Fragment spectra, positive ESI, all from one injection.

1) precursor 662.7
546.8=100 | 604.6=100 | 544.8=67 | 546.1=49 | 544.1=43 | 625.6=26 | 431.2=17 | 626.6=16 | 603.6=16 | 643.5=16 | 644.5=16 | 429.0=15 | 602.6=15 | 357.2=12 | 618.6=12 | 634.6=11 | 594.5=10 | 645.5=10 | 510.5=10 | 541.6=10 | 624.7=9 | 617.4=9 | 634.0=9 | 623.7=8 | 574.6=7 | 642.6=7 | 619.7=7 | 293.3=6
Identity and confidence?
Reads as inorganic or metal-containing ion. Estimated probability 0.65. tR 4.3 min.

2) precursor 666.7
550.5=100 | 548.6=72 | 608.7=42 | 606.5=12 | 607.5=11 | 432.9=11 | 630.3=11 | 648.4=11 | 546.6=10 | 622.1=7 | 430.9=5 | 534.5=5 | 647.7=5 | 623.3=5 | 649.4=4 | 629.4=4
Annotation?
Reads as inorganic or metal-containing ion. Estimated probability 0.65. tR 2.3 min.

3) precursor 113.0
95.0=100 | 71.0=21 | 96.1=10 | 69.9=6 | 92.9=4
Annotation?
Reads as inorganic or metal-containing ion. Estimated probability 0.65. tR 4.1 min.

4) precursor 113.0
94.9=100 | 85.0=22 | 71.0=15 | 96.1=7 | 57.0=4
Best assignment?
Reads as inorganic or metal-containing ion. Estimated probability 0.65. tR 4.0 min.

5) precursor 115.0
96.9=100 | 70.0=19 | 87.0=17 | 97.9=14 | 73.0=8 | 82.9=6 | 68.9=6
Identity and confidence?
Reads as inorganic or metal-containing ion. Estimated probability 0.65. tR 4.2 min.

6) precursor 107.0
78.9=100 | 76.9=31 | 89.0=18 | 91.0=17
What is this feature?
Reads as inorganic or metal-containing ion. Estimated probability 0.65. tR 6.8 min.

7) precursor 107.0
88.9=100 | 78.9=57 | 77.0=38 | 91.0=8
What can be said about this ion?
Reads as inorganic or metal-containing ion. Estimated probability 0.65. tR 7.1 min.

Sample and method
Listed for the study as a whole: Pseudoalteromonas sp OT59, Penicillium citrinum
MS platform: LTQ FT
Preparation in this study: Crude extracts of monocultures and co-culture interface, LTQ FT mass spectrometer, MS/MS data-dependent acquisition; n-butanol extraction for interface sample.
Title: Interaction between Pseudoalteromonas sp OT59 and Penicillium citrinum
Accession: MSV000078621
